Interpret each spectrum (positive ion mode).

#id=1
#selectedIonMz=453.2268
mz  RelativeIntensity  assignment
85.029  35  C4H5O2+
121.102  11
126.022  62  C2H8NO3S+
139.112  24  C9H15O+
144.102  13  C7H14NO2+
185.116  23
203.129  22
269.137  14
274.110  19  C12H20NO4S+ loss of C7H17NO4
292.121  13  C12H22NO5S+ loss of C7H15NO3
327.230  11
328.212  100  C17H30NO5+ loss of C2H7NO3S
329.215  17
453.226  83  C19H37N2O8S+ (precursor)
$$$$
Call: Likely formula C19H36N2O8S ([M+H]+, ion C19H37N2O8S+). RT 3.0 min.
Ranked candidates for C19H36N2O8S [M+H]+: C[N+](C)(C)CC(CC(=O)[O-])OC(=O)CCCCCCCCC(=O)NCCS(=O)(=O)O (in silico) 0.21; none of these 0.79

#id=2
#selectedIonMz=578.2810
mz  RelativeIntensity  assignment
70.064  4  C4H8N+
129.099  5
173.093  3  C10H14NaO+
187.071  4  C7H11N2O4+
235.102  4  C5H16N4NaO5+
334.176  7  C17H24N3O4+
338.170  9  C14H25N3NaO5+
437.202  4
463.217  4  C20H32N4NaO7+ loss of C5H9NO2
481.225  15
534.250  12
535.264  5
560.266  6
578.280  100  C25H41N5NaO9+ (precursor)
$$$$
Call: Likely formula C25H41N5O9 ([M+Na]+, ion C25H41N5NaO9+). Likely class: Polypeptides. RT 2.7 min.

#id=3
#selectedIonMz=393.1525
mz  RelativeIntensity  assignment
116.069  9
172.086  12  C10H10N3+
216.087  100  C9H14NO5+ loss of C7H7N5O
217.091  10
230.103  12
240.089  32  C12H10N5O+ loss of C4H11NO5
243.086  39  C11H15O6+ loss of C5H6N6
276.136  9
300.109  37  C14H14N5O3+ loss of C2H7NO3
301.113  11
331.069  9
349.078  12
355.075  11
377.144  33
$$$$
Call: Likely formula C16H20N6O6 ([M+H]+, ion C16H21N6O6+). A better scan would help confirm this. RT 2.8 min.
Ranked candidates for C16H20N6O6 [M+H]+: COC(=O)NC(C(=O)OC)C(O)Cc1c(C)nc2n(C)c3nc[nH]c3c(=O)n12 0.39; none of these 0.61

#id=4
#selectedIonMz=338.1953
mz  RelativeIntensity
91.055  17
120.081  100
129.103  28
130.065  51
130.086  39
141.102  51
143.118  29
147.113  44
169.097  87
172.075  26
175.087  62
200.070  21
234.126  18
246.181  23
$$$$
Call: Fragments with one fitting formula: 147.113 C6H15N2O2+, 143.118 C7H15N2O+, 141.102 C7H13N2O+, 130.065 C9H8N+, 129.103 C6H13N2O+, 120.081 C8H10N+, 91.055 C7H7+. Formula: undetermined. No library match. RT 2.7 min.

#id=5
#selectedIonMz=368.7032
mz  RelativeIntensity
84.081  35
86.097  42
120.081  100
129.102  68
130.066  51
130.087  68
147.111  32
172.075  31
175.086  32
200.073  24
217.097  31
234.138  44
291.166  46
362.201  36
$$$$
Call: Fragments with one fitting formula: 130.087 C6H12NO2+, 129.102 C6H13N2O+, 120.081 C8H10N+, 86.097 C5H12N+, 84.081 C5H10N+. Formula: undetermined. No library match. RT 2.6 min.

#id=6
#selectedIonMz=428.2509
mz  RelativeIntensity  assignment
70.066  15  C4H8N+
72.082  9
116.071  33  C5H10NO2+
129.102  100  C6H13N2O+
136.077  11
147.114  9  C6H15N2O2+
157.097  83  C7H13N2O2+
201.123  10  C9H17N2O3+
213.123  24  C10H17N2O3+
214.119  69  C9H16N3O3+
215.127  11
244.164  16
271.060  47
285.190  21
$$$$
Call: Tentatively CC(C)C(NC(=O)CN)C(=O)NCC(=O)NC(C(=O)N1CCCC1C(=O)O)C(C)C or a related isomer (C19H33N5O6, [M+H]+). Likely class: Polypeptides. RT 2.6 min.
Ranked candidates for C19H33N5O6 [M+H]+: CC(C)C(NC(=O)CN)C(=O)NCC(=O)NC(C(=O)N1CCCC1C(=O)O)C(C)C 0.58; none of these 0.42

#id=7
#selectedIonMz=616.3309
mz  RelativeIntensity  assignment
102.055  30  C4H8NO2+
196.145  44  C10H18N3O+
197.129  58  C10H17N2O2+
214.155  88  C10H20N3O2+
224.139  49  C11H18N3O2+
242.149  30
294.146  32  C15H16N7+
354.166  27  C16H24N3O6+
393.977  28
469.193  31  C20H29N4O9+ loss of C6H17N3O
477.990  27
540.008  100
558.021  41
598.319  27  C26H44N7O9+ loss of H2O
$$$$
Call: Likely formula C26H45N7O10 ([M+H]+, ion C26H46N7O10+). A better scan would help confirm this. RT 2.9 min.
Ranked candidates for C26H45N7O10 [M+H]+: CC(C)CC(NC(=O)C(CCC(=O)O)NC(=O)C(CCC(N)=O)NC(=O)C(NC(=O)C(N)CCC(N)=O)C(C)C)C(=O)O (in silico) 0.12; CCC(C)C(NC(=O)C(CCC(=O)O)NC(=O)C(CCC(N)=O)NC(=O)C(NC(=O)C(N)CCC(N)=O)C(C)C)C(=O)O (in silico) 0.03; none of these 0.85

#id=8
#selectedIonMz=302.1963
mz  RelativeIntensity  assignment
70.065  6  C4H8N+
81.070  52  C6H9+
85.029  8  C4H5O2+
99.080  29  C6H11O+
116.071  9  C5H10NO2+ loss of C10H18O3
130.065  13  C9H8N+ loss of C6H20O5
132.081  30  C9H10N+ loss of C6H18O5
144.081  11  C10H10N+ loss of C5H18O5
144.099  8
159.092  100
160.095  7
170.058  14  C8H10O4+•
243.123  12  C12H19O5+ loss of C3H9N
302.197  32  C15H28NO5+ (precursor)
$$$$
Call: Ion formula probably C15H28NO5+. A better scan would help confirm this. RT 2.7 min.

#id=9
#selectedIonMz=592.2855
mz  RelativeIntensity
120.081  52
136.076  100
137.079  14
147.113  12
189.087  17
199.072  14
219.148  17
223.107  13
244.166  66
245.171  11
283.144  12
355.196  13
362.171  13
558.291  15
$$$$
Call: Fragments with one fitting formula: 147.113 C6H15N2O2+, 136.076 C8H10NO+, 120.081 C8H10N+. Formula: undetermined. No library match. RT 3.0 min.

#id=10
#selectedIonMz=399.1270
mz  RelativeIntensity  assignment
172.089  8  C12H12O+•
243.087  34  C12H11N4O2+ loss of C5H9NaO4
244.093  7
265.068  6  C11H14NaO6+ loss of C6H6N4
279.085  15
300.047  6  C11H9N4NaO5+•
317.062  9  C12H12N3NaO6+•
335.066  8
349.084  11
355.075  6
356.114  6
359.068  9
377.144  14
399.128  100  C17H20N4NaO6+ (precursor)
$$$$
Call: [M+Na]+ of C17H20N4O6; best candidate, uncertain: Riboflavin, Cc1cc2nc3c(=O)[nH]c(=O)nc-3n(CC(O)C(O)C(O)CO)c2cc1C. Likely class: Pteridines and derivatives. RT 2.8 min.
Ranked candidates for C17H20N4O6 [M+Na]+: Riboflavin, Cc1cc2nc3c(=O)[nH]c(=O)nc-3n(CC(O)C(O)C(O)CO)c2cc1C 0.58; none of these 0.42

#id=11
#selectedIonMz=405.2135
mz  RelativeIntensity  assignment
72.082  6  C4H10N+
128.105  14
132.080  8  C9H10N+
146.060  14  C9H8NO+
159.092  14  C10H11N2+
173.128  19  C8H17N2O2+
174.131  5
188.070  100  C11H10NO2+
189.074  20
201.122  5
205.096  38  C11H13N2O2+
245.093  5
260.137  5
306.145  16  C15H20N3O4+ loss of C5H9NO
$$$$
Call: [M+H]+ of C20H28N4O5; probably CC(C)C(N)C(=O)NC(C(=O)NC(Cc1c[nH]c2ccccc12)C(=O)O)C(C)O or a near isomer. RT 3.0 min.
Ranked candidates for C20H28N4O5 [M+H]+: CC(C)C(N)C(=O)NC(C(=O)NC(Cc1c[nH]c2ccccc12)C(=O)O)C(C)O 0.73; none of these 0.27

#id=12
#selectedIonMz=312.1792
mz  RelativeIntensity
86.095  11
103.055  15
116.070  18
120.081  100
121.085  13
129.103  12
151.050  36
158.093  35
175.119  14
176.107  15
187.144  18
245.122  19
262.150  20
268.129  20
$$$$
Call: Fragments with one fitting formula: 120.081 C8H10N+. Formula: undetermined. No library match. RT 2.6 min.

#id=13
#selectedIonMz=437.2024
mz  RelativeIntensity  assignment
116.072  17
133.078  4
161.067  2
167.083  4
195.077  70  C9H11N2O3+
196.080  13
223.071  100  C10H11N2O4+
224.075  14
225.074  3
232.143  5
276.110  3
294.144  9  C14H20N3O4+ loss of C6H9NO3
320.173  3
322.136  5
$$$$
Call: Ion formula probably C20H29N4O7+. RT 2.5 min.

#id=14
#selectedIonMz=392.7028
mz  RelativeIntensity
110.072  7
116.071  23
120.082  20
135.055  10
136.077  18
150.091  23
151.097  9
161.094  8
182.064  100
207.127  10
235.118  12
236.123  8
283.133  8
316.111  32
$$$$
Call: Fragments with one fitting formula: 150.091 C9H12NO+, 116.071 C5H10NO2+. Formula: undetermined. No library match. RT 3.0 min.

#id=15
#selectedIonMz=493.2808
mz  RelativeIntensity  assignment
112.111  6  C7H14N+
119.051  8
120.055  8  C6H6N3+
155.118  17  C8H15N2O+
214.195  7
229.203  18
251.069  18  C14H9N3O2+•
265.087  57
266.093  8
419.198  9  C25H27N2O4+ loss of C3H10N2
450.239  8  C26H32N3O4+ loss of C2H5N
464.254  15  C27H34N3O4+ loss of CH3N
476.253  9  C28H34N3O4+ loss of NH3
493.281  100  C28H37N4O4+ (precursor)
$$$$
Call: Composition C28H37N4O4+; not identified further. RT 3.0 min.

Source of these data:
Species: Acinonyx jubatus
MS platform: maXis
Sample: treatment: beef-only diet; material: feces; extract: 50% methanol; method: C18 UHPLC, maXis Q-TOF, positive mode
Study: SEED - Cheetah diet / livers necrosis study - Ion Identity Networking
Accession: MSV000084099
